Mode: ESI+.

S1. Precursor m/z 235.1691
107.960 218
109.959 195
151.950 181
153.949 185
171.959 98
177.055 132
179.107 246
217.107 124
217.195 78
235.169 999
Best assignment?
Likely formula C15H22O2 ([M+H]+, ion C15H23O2+). Retention time: 3.2 min.

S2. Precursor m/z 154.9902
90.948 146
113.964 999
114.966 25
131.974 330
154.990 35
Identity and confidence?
Likely inorganic or metal-containing ion. Retention time: 3.2 min.

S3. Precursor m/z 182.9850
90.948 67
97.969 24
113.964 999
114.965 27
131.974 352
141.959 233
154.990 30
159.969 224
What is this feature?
Likely inorganic or metal-containing ion. Retention time: 3.2 min.

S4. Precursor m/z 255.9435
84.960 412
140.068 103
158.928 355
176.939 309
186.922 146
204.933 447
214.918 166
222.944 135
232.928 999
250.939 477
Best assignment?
Likely inorganic or metal-containing ion. Retention time: 3.3 min.

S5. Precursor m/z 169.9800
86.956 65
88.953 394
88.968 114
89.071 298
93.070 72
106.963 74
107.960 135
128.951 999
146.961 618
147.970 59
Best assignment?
Likely inorganic or metal-containing ion. This scan alone may not settle the call. Retention time: 3.2 min.

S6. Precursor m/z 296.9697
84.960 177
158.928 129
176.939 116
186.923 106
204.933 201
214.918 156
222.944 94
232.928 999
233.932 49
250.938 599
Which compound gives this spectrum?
Likely inorganic or metal-containing ion. Retention time: 3.3 min.

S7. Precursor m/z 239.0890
84.960 50
89.060 129 C4H9O2+
105.033 204 C7H5O+
124.086 38
133.087 34 C6H13O3+
155.975 31
163.076 123 C10H11O2+ (H5NaO3 lost)
173.977 41
174.992 29
239.089 999 C10H16NaO5+ (precursor)
What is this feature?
[M+Na]+ of C10H16O5; best candidate, uncertain: Lactone G (AA-DEG), O=C1CCCCC(=O)OCCOCCO1. This ion alone may not settle the call. Retention time: 3.2 min.

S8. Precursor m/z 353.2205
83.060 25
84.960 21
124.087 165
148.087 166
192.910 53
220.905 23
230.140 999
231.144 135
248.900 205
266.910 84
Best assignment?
Probably not a sample metabolite as such: magnesium adduct ion, MgC13H35N3O4S+. This scan alone may not settle the call. Retention time: 3.3 min.

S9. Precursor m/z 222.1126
90.977 243
91.054 128 C7H7+
111.968 125
119.049 413 C8H7O+
139.963 123
149.023 291 C8H5O3+ (C4H11N lost)
157.974 125
163.039 230 C9H7O3+ (C3H9N lost)
178.123 380 C11H16NO+ (CO2 lost)
222.113 999 C12H16NO3+ (precursor)
Which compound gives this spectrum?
Tentative composition C12H16NO3+. Retention time: 3.3 min.

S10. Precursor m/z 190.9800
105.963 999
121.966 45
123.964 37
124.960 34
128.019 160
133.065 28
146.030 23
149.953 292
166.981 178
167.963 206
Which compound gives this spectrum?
Likely inorganic or metal-containing ion. Retention time: 3.2 min.

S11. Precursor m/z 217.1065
89.060 141 C4H9O2+
111.044 615 C6H7O2+
129.055 162 C6H9O3+ (C4H8O2 lost)
129.070 158
151.937 135
152.965 128
155.070 999 C8H11O3+ (C2H6O2 lost)
157.026 158
173.081 899 C8H13O4+ (C2H4O lost)
217.106 915 C10H17O5+ (precursor)
Identity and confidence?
Tentatively Lactone G (AA-DEG), O=C1CCCCC(=O)OCCOCCO1 or a related isomer (C10H16O5, [M+H]+). Retention time: 3.3 min.
Structure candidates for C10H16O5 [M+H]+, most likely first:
Lactone G (AA-DEG), O=C1CCCCC(=O)OCCOCCO1 30%
not listed 70%

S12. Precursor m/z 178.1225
84.960 10
91.054 114 C7H7+ (C4H9NO lost)
119.049 420 C8H7O+ (C3H9N lost)
120.052 40
121.101 10
128.951 19
146.961 12
149.023 37
155.975 37
178.123 999 C11H16NO+ (precursor)
Annotation?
Ion formula C11H16NO+; adduct and structure open. This scan alone may not settle the call. Retention time: 3.2 min.

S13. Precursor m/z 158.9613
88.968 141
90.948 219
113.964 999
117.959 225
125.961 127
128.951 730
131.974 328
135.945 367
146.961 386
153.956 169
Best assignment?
Likely inorganic or metal-containing ion. Retention time: 3.2 min.

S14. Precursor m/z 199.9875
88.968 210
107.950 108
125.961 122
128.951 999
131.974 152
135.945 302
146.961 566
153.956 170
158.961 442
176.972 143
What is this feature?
Likely inorganic or metal-containing ion. Retention time: 3.2 min.

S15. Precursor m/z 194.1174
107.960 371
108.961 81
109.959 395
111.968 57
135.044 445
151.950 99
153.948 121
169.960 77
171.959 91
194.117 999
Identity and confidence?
Ion formula C11H16NO2+; adduct and structure open. Retention time: 3.2 min.

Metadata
MS platform: Q Exactive
Run type: blank
Study: ONR RatStudy
Accession: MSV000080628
